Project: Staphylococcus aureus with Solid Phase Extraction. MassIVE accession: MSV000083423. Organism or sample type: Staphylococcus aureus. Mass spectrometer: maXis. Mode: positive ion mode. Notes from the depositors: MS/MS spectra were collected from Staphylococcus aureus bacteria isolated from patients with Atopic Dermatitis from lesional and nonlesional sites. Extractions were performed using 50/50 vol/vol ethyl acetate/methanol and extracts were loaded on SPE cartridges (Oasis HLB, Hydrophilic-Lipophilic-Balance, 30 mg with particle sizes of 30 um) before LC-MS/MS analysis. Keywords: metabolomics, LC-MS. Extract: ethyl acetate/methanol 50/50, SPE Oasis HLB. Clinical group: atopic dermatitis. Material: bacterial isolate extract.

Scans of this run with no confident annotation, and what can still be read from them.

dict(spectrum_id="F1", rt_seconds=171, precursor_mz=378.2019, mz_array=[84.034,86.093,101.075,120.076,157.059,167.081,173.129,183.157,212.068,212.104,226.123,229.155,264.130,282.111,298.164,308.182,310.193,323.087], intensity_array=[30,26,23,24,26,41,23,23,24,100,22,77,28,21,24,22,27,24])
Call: Ion formula probably C19H28N3O5+. The call may need more than this one scan.
Peak assignments: 308.182 = C17H26NO4+; 298.164 = C15H24NO5+; 282.111 = C17H16NO3+; 226.123 = C15H16NO+; 173.129 = C8H17N2O2+; 167.081 = C8H11N2O2+; 157.059 = C6H9N2O3+; 120.076 = C3H10N3O2+
Ranked candidates for C19H27N3O5 [M+H]+: Tyr-Pro-Val, CC(C)C(NC(=O)C1CCCN1C(=O)C(N)Cc1ccc(O)cc1)C(=O)O: 40%; something else: 60%

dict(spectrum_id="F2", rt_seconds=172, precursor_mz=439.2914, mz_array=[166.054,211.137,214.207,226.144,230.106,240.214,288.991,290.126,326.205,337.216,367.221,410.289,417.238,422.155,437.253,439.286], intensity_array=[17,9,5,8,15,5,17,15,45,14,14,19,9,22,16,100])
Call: Ion C22H39N4O5+, likely [M+H]+ of C22H38N4O5; structure open. This scan alone may not settle the call.
Peak assignments: 439.286 = precursor; 367.221 = C19H31N2O5+; 326.205 = C16H28N3O4+; 226.144 = C12H20NO3+; 211.137 = C6H19N4O4+

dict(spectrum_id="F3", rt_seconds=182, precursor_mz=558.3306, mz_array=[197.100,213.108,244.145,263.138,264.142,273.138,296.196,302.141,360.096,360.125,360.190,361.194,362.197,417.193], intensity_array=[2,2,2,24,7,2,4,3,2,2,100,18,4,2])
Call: Tentatively CC(C)C(N)C(=O)NC(C(=O)N1CCCC1C(=O)N1CCCC1C(=O)NC(Cc1ccccc1)C(=O)O)C(C)C or a related isomer (C29H43N5O6, [M+H]+). Class: Polypeptides.
Peak assignments: 296.196 = C15H26N3O3+; 263.138 = C14H19N2O3+
Ranked candidates for C29H43N5O6 [M+H]+: CC(C)C(N)C(=O)NC(C(=O)N1CCCC1C(=O)N1CCCC1C(=O)NC(Cc1ccccc1)C(=O)O)C(C)C: 65%; something else: 35%

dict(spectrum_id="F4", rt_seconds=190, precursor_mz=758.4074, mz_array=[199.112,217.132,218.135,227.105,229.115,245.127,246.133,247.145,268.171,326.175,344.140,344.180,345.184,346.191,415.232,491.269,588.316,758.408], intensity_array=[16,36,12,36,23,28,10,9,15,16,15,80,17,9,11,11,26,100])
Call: Ion C37H56N7O10+, likely [M+H]+ of C37H55N7O10; structure open. This scan alone may not settle the call.
Peak assignments: 758.408 = precursor; 245.127 = C14H17N2O2+; 229.115 = C5H17N4O6+; 217.132 = C13H17N2O+; 199.112 = C14H15O+
Ranked candidates for C37H55N7O10 [M+H]+: CC(NC(=O)C(N)C(C)C)C(=O)N1CCCC1C(=O)NC(Cc1ccccc1)C(=O)N1CCCC1C(=O)NC(CCC(=O)O)C(=O)NC(C(=O)O)C(C)C (in silico): 18%; something else: 82%

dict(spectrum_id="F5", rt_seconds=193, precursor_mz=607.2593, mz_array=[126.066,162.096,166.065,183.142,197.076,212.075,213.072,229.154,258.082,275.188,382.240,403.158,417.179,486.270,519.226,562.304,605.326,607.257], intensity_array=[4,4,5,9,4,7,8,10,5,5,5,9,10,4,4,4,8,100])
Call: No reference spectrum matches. No formula scored well.

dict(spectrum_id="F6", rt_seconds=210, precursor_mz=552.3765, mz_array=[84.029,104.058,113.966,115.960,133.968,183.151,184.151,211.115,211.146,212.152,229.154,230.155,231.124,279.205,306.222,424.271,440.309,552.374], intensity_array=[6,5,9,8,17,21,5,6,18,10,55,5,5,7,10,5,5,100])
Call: Ion formula probably C28H50N5O6+.
Peak assignments: 552.374 = precursor; 440.309 = C23H42N3O5+; 229.154 = C11H21N2O3+; 211.146 = C16H19+
Ranked candidates for C28H49N5O6 [M+H]+: CCC(C)C(N)C(=O)N1CCCC1C(=O)NC(C(=O)N1CCCC1C(=O)NC(C(=O)O)C(C)CC)C(C)CC (in silico): 15%; something else: 85%

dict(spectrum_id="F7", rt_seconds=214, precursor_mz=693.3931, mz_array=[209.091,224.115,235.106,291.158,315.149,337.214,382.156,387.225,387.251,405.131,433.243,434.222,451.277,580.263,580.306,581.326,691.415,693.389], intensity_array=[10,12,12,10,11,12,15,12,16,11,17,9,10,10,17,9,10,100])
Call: Ion C35H54N6NaO7+, likely [M+Na]+ of C35H54N6O7; structure open. This ion alone may not settle the call.

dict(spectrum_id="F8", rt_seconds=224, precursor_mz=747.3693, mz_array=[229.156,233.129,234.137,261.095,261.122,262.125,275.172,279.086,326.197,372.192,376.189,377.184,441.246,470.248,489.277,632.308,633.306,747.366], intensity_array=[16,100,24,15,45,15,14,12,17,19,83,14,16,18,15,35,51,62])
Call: Ion C39H51N6O9+, likely [M+H]+ of C39H50N6O9; structure open. This scan alone may not settle the call.
Peak assignments: 747.366 = precursor; 632.308 = C34H42N5O7+; 261.122 = C14H17N2O3+; 234.137 = C11H16N5O+; 233.129 = C13H17N2O2+

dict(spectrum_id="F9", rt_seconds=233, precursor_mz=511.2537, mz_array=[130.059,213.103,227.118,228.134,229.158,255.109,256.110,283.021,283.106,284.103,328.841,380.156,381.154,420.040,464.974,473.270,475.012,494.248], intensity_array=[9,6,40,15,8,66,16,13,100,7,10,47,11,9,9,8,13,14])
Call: Ion formula probably C27H35N4O6+.
Peak assignments: 381.154 = C20H21N4O4+; 380.156 = C21H22N3O4+; 284.103 = C15H14N3O3+; 283.106 = C16H15N2O3+; 229.158 = C16H21O+; 228.134 = C10H18N3O3+; 227.118 = C14H15N2O+; 213.103 = C13H13N2O+; 130.059 = C4H8N3O2+

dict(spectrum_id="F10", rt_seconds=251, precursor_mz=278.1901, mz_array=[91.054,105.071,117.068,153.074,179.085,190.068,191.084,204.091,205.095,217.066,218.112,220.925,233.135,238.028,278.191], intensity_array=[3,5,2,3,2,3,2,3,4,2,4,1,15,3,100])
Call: Composition C20H24N+; not identified further. This scan alone may not settle the call.

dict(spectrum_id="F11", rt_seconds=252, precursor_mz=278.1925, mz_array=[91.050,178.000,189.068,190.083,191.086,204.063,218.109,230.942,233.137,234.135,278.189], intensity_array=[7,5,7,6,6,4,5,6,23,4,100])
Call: Composition C20H24N+; not identified further. This scan alone may not settle the call.

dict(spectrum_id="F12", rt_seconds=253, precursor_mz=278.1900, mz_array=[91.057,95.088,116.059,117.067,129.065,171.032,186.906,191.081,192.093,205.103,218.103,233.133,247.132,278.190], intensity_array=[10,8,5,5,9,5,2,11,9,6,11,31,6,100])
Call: Composition C20H24N+; not identified further.

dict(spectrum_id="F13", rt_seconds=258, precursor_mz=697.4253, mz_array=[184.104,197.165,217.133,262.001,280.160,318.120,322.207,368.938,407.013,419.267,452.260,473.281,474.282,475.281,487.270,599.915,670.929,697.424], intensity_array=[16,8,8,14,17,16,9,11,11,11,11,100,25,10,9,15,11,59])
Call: Ion C37H57N6O7+, likely [M+H]+ of C37H56N6O7; structure open. This scan alone may not settle the call.
Peak assignments: 697.424 = precursor; 322.207 = C12H28N5O5+; 280.160 = C9H22N5O5+; 217.133 = C13H17N2O+; 197.165 = C11H21N2O+

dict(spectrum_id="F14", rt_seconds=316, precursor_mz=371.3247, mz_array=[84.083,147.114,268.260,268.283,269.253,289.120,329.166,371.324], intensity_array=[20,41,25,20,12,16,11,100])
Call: Composition C21H43N2O3+; not identified further. This scan alone may not settle the call.

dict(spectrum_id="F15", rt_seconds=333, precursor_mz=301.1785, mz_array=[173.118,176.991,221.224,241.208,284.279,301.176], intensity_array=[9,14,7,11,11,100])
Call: Ion formula probably C19H25O3+.

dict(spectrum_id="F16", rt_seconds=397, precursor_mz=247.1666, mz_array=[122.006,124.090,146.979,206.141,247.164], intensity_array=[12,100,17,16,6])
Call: Ion formula probably C12H19N6+. This scan alone may not settle the call. Some main peaks are unassigned, so the spectrum may be mixed.

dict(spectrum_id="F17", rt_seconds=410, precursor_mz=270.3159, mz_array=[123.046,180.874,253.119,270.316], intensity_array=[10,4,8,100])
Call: Ion formula probably C18H40N+.

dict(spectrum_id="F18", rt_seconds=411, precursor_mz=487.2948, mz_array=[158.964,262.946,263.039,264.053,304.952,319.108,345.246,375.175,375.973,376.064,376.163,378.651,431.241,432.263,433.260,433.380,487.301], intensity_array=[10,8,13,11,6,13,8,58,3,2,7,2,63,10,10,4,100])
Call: Ion formula probably C29H44O4P+. This scan alone may not settle the call.

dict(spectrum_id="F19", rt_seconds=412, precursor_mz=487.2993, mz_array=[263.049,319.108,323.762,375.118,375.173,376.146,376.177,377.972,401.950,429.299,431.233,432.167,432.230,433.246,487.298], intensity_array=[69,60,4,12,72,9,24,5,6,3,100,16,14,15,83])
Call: Tentatively CC(C)(C)c1cc2c(c(C(C)(C)C)c1)OP(=O)(O)Oc1c(cc(C(C)(C)C)cc1C(C)(C)C)C2 (C29H43O4P, [M+H]+).
Peak assignments: 487.298 = precursor; 433.246 = C25H38O4P+; 431.233 = C25H36O4P+; 375.173 = C21H28O4P+; 319.108 = C17H20O4P+
Ranked candidates for C29H43O4P [M+H]+: CC(C)(C)c1cc2c(c(C(C)(C)C)c1)OP(=O)(O)Oc1c(cc(C(C)(C)C)cc1C(C)(C)C)C2: 55%; COP1(=O)Oc2c(cc(C(C)(C)C)cc2C(C)(C)C)-c2cc(C(C)(C)C)cc(C(C)(C)C)c2O1: 3%; CC(C)(C)c1cc(C(C)(C)C)c2cc1Cc1cc(c(C(C)(C)C)cc1C(C)(C)C)OP(=O)(O)O2: 3%; something else: 39%

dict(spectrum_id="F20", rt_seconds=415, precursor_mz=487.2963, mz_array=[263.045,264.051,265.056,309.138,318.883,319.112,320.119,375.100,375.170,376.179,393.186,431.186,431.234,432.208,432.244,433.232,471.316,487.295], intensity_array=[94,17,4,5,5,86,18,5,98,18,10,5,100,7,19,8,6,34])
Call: Tentatively CC(C)(C)c1cc2c(c(C(C)(C)C)c1)OP(=O)(O)Oc1c(cc(C(C)(C)C)cc1C(C)(C)C)C2 (C29H43O4P, [M+H]+).
Peak assignments: 487.295 = precursor; 431.234 = C25H36O4P+; 375.170 = C21H28O4P+; 319.112 = C17H20O4P+
Ranked candidates for C29H43O4P [M+H]+: CC(C)(C)c1cc2c(c(C(C)(C)C)c1)OP(=O)(O)Oc1c(cc(C(C)(C)C)cc1C(C)(C)C)C2: 55%; COP1(=O)Oc2c(cc(C(C)(C)C)cc2C(C)(C)C)-c2cc(C(C)(C)C)cc(C(C)(C)C)c2O1: 3%; CC(C)(C)c1cc(C(C)(C)C)c2cc1Cc1cc(c(C(C)(C)C)cc1C(C)(C)C)OP(=O)(O)O2: 3%; something else: 39%

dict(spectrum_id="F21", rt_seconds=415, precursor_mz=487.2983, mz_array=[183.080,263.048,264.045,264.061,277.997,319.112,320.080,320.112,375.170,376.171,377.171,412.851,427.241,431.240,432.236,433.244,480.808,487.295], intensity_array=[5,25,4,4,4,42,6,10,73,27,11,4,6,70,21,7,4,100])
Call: Ion formula probably C29H44O4P+. This scan alone may not settle the call.

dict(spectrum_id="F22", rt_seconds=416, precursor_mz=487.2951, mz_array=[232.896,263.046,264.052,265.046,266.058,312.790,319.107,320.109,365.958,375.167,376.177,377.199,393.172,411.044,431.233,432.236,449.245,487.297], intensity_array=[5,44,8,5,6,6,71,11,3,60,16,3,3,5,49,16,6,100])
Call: Tentatively CC(C)(C)c1cc2c(c(C(C)(C)C)c1)OP(=O)(O)Oc1c(cc(C(C)(C)C)cc1C(C)(C)C)C2 (C29H43O4P, [M+H]+).
Peak assignments: 487.297 = precursor; 431.233 = C25H36O4P+; 375.167 = C21H28O4P+; 319.107 = C17H20O4P+
Ranked candidates for C29H43O4P [M+H]+: CC(C)(C)c1cc2c(c(C(C)(C)C)c1)OP(=O)(O)Oc1c(cc(C(C)(C)C)cc1C(C)(C)C)C2: 51%; CC(C)(C)c1ccc2c(C(C)(C)C)c1Cc1c(C(C)(C)C)ccc(c1C(C)(C)C)OP(=O)(O)O2: 4%; COP1(=O)Oc2c(cc(C(C)(C)C)cc2C(C)(C)C)-c2cc(C(C)(C)C)cc(C(C)(C)C)c2O1: 4%; CC(C)(C)c1cc2c(c(C(C)(C)C)c1)Cc1c(cc(C(C)(C)C)cc1C(C)(C)C)OP(=O)(O)O2: 4%; something else: 37%

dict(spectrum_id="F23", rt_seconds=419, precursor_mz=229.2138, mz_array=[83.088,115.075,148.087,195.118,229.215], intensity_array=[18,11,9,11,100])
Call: Composition C14H29O2+; not identified further. This scan alone may not settle the call.

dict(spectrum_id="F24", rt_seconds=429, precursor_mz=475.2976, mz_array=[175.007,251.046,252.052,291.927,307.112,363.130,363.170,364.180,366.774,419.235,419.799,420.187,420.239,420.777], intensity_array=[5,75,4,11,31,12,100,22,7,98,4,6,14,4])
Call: Tentatively bis(2,4-ditert-butylphenyl) hydrogen phosphate, CC(C)(C)c1ccc(OP(=O)(O)Oc2ccc(C(C)(C)C)cc2C(C)(C)C)c(C(C)(C)C)c1 (C28H43O4P, [M+H]+).
Peak assignments: 419.235 = C24H36O4P+; 363.170 = C20H28O4P+
Ranked candidates for C28H43O4P [M+H]+: bis(2,4-ditert-butylphenyl) hydrogen phosphate, CC(C)(C)c1ccc(OP(=O)(O)Oc2ccc(C(C)(C)C)cc2C(C)(C)C)c(C(C)(C)C)c1: 56%; something else: 44%

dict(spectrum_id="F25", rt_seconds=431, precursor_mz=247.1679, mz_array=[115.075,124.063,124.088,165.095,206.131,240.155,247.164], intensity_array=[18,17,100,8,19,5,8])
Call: Ion formula probably C12H19N6+. This scan alone may not settle the call.
